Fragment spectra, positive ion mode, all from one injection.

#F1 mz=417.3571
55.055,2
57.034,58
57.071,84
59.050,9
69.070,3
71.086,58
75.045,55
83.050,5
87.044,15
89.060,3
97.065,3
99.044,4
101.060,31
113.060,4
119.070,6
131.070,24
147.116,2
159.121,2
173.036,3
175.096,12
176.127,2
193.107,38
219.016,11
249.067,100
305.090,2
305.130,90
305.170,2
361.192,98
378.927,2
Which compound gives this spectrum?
Tentative composition C24H49O5+. This scan alone may not settle the call. Observed at 6.3 min.
Peaks: m/z 57.034 C3H5O+; m/z 57.071 C4H9+; m/z 59.050 C3H7O+; m/z 71.086 C5H11+; m/z 75.045 C3H7O2+; m/z 83.050 C5H7O+; m/z 87.044 C4H7O2+; m/z 99.044 C5H7O2+; m/z 101.060 C5H9O2+; m/z 119.070 C5H11O3+; m/z 131.070 C6H11O3+; m/z 175.096 C8H15O4+; m/z 193.107 C8H17O5+

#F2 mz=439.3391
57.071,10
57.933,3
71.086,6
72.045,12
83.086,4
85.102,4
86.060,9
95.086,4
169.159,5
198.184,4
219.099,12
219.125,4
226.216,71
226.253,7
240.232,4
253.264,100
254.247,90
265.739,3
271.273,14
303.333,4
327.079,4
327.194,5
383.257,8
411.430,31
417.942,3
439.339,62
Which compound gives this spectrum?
Tentative composition C24H48NaO5+. Another ion of the same compound would help confirm this. Much of the strong signal is not assigned to this ion. Observed at 6.3 min.

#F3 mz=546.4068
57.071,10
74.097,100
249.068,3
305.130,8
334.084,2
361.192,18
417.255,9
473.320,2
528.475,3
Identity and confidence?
Low-mass fragments fit 74.097 C4H12N+. Tentative formulas, best first: C33H57NO3P+, score 0.18. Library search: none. Observed at 6.3 min.

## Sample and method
Organism: Streptomyces sp.
Mass spectrometer: Q Exactive HF
Study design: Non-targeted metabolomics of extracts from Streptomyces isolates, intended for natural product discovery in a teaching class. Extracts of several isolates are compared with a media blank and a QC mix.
This injection: method: high mass range acquisition
Title: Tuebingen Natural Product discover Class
Keywords: Natural compounds, Streptomyces
MassIVE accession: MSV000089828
